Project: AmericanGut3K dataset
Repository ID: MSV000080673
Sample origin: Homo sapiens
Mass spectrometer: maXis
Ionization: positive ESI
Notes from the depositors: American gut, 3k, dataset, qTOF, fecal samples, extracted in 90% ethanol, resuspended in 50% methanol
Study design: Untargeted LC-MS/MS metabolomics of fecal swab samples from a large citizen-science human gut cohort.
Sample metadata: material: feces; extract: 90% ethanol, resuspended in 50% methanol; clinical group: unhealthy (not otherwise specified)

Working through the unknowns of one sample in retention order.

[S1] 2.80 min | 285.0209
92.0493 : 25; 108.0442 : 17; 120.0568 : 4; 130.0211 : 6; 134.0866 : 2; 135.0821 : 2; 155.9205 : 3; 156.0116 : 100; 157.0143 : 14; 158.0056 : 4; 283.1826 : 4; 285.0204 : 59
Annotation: [M+H]+ of C10H9ClN4O2S, probably Sulfachloropyridazine, Nc1ccc(S(=O)(=O)Nc2ccc(Cl)nn2)cc1. Likely class: Benzene and substituted derivatives. Estimated probability 0.89.
Ranked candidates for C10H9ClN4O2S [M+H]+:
  Sulfachloropyridazine, Nc1ccc(S(=O)(=O)Nc2ccc(Cl)nn2)cc1 (89%)
  Sulfaclozine, Nc1ccc(S(=O)(=O)Nc2cncc(Cl)n2)cc1 (4%)
  not listed (7%)
Fragment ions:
  m/z 92.0493 C6H6N+
  m/z 108.0442 C6H6NO+
  m/z 156.0116 C6H6NO2S+
  m/z 285.0204 precursor

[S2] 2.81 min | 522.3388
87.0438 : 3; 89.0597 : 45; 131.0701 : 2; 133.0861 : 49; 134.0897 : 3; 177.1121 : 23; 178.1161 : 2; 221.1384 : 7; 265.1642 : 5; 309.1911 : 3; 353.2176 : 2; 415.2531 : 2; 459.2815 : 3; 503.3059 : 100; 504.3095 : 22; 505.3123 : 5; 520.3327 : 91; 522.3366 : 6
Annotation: Small ions: 89.0597 C4H9O2+. Formula: undetermined. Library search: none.

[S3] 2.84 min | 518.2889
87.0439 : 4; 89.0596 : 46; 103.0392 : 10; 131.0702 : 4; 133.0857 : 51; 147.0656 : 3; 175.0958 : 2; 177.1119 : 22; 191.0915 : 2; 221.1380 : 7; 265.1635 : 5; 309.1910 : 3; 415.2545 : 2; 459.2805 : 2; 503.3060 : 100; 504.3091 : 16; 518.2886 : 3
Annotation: Small ions: 103.0392 C4H7O3+, 89.0596 C4H9O2+. Formula: undetermined. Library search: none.

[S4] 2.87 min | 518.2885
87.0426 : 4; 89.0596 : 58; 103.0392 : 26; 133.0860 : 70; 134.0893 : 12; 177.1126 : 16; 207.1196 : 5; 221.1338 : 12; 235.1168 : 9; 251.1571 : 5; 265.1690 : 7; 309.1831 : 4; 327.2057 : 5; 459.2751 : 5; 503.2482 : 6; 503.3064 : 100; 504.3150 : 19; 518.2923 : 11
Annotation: Small ions: 103.0392 C4H7O3+, 89.0596 C4H9O2+. Formula: undetermined. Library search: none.

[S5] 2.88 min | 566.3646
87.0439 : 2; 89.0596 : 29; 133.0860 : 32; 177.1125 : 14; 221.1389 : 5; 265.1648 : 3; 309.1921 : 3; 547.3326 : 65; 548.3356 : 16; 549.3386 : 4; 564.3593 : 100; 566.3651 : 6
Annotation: Small ions: 89.0596 C4H9O2+. Formula: undetermined. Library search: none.

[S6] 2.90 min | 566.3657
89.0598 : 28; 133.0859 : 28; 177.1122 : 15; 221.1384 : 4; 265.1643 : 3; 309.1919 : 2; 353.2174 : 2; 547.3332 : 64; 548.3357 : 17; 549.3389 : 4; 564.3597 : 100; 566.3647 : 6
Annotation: Small ions: 89.0598 C4H9O2+. Formula: undetermined. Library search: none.

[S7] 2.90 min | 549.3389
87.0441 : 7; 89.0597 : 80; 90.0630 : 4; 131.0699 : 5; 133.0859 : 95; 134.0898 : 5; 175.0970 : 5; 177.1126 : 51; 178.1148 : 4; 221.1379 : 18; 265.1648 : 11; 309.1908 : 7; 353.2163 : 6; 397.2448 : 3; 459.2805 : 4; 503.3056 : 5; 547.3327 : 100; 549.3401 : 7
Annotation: Ion formula probably C24H51O13+. The selected precursor is its M+2 isotope peak. Estimated probability 0.59.

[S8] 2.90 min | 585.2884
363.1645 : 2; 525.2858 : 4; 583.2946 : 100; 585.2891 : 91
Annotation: Ion formula probably C24H50KO13+. This scan alone may not settle the call.

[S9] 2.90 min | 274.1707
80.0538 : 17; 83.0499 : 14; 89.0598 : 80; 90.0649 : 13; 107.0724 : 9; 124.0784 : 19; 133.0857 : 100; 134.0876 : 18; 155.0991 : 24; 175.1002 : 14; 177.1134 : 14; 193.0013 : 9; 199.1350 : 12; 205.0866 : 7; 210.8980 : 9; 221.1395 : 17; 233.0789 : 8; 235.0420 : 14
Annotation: Small ions: 83.0499 C5H7O+. Formula: undetermined. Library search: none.

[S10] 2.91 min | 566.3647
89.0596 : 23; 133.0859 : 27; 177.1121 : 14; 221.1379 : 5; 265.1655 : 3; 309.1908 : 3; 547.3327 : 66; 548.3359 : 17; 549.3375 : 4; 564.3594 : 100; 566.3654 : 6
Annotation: Small ions: 89.0596 C4H9O2+. Formula: undetermined. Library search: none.

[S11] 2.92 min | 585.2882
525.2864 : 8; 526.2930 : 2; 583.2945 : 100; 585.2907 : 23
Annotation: Ion formula probably C24H50KO13+. This scan alone may not settle the call. Much of the strong signal is not assigned to this ion.

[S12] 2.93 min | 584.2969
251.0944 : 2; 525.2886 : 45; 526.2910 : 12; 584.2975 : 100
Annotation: Ion formula probably C34H43NNaO6+. Estimated probability 0.51.
Fragment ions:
  m/z 525.2886 C34H39NO4+•
  m/z 584.2975 precursor

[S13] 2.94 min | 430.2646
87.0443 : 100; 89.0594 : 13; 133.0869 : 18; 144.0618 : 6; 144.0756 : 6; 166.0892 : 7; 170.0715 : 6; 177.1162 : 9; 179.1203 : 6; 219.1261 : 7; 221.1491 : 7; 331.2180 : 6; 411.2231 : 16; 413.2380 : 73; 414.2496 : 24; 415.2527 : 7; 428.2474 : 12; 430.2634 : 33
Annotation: Losses from the precursor: NH3 to 413.2380. Small ions: 144.0756 C5H10N3O2+, 89.0594 C4H9O2+, 87.0443 C4H7O2+. Formula: undetermined. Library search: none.

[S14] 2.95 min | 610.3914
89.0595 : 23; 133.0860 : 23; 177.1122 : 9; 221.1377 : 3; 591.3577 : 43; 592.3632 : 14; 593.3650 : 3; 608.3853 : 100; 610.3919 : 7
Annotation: Small ions: 89.0595 C4H9O2+. Formula: undetermined. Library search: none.

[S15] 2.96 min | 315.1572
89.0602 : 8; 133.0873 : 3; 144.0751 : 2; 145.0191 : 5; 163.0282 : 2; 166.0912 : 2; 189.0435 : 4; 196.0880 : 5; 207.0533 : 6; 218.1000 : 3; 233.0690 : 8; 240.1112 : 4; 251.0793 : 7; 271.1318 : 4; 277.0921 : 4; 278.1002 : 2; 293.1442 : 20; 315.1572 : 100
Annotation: Ion formula probably C19H23O4+. This scan alone may not settle the call.

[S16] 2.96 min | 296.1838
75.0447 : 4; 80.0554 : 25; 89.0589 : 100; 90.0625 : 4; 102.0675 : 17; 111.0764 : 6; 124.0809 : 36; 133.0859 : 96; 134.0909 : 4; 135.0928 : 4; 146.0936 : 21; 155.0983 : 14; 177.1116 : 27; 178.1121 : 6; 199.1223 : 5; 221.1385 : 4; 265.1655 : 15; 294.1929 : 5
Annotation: Ion C16H26NO4+, likely [M+H]+ of C16H25NO4; structure open. This scan alone may not settle the call. Estimated probability 0.71.
Fragment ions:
  m/z 265.1655 C15H23NO3+•

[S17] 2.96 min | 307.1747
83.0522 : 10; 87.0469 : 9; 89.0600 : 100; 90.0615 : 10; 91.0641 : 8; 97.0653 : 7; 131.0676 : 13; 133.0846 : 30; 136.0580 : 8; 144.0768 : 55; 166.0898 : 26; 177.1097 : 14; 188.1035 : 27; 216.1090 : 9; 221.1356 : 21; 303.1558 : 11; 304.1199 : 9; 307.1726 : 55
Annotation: Small ions: 97.0653 C6H9O+, 89.0600 C4H9O2+. Tentative formulas, best first: C14H27O7+ (42% of fragment height). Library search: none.

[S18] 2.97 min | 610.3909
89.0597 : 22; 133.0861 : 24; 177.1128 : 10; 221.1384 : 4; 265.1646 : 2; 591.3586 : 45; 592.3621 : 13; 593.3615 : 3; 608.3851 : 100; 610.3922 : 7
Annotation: Small ions: 89.0597 C4H9O2+. Formula: undetermined. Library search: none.

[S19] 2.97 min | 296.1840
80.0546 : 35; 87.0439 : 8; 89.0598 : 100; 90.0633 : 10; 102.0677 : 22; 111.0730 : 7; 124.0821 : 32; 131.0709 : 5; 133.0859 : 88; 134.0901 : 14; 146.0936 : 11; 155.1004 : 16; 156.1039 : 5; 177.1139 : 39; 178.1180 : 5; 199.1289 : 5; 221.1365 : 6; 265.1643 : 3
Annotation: Ion formula probably C16H26NO4+. This scan alone may not settle the call. Estimated probability 0.74.
Fragment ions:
  m/z 87.0439 C4H7O2+
  m/z 131.0709 C6H11O3+

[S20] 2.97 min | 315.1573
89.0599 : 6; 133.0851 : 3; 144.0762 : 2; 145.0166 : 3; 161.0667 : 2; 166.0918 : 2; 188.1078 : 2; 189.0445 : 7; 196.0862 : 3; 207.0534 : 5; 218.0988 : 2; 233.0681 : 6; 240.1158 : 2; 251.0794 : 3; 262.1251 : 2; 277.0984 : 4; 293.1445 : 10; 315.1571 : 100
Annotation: Ion formula probably C19H23O4+. This scan alone may not settle the call.

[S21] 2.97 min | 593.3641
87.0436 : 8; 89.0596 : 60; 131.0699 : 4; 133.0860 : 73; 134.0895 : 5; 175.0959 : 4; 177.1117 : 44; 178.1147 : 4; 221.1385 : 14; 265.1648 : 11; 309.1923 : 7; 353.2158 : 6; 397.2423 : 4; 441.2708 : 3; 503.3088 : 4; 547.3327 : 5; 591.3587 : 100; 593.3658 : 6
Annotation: Small ions: 89.0596 C4H9O2+, 87.0436 C4H7O2+. Formula: undetermined. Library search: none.

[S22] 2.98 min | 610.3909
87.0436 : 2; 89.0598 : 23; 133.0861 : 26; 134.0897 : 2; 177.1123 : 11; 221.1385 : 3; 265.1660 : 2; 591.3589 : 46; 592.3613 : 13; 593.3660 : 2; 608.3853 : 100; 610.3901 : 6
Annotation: Small ions: 89.0598 C4H9O2+. Formula: undetermined. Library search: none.

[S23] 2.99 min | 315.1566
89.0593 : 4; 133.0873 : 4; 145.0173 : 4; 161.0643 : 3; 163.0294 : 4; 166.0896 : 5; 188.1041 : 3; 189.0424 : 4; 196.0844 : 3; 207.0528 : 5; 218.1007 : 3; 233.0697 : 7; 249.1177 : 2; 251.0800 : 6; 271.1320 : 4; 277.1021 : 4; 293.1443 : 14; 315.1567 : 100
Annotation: Ion formula probably C19H23O4+. This scan alone may not settle the call.

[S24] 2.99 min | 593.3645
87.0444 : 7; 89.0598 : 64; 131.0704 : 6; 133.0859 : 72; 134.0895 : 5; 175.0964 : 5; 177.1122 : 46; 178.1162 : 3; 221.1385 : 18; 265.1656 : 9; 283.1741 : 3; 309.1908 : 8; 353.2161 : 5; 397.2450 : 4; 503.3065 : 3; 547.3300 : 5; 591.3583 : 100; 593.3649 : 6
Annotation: Small ions: 131.0704 C6H11O3+, 89.0598 C4H9O2+, 87.0444 C4H7O2+. Formula: undetermined. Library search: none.

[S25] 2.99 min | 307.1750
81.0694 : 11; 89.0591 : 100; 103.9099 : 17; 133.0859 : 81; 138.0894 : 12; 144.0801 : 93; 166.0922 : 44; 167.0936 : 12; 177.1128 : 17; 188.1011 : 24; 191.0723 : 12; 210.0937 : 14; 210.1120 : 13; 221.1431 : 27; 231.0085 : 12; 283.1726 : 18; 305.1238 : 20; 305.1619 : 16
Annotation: Small ions: 144.0801 C10H10N+, 89.0591 C4H9O2+, 81.0694 C6H9+. Formula: undetermined. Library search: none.
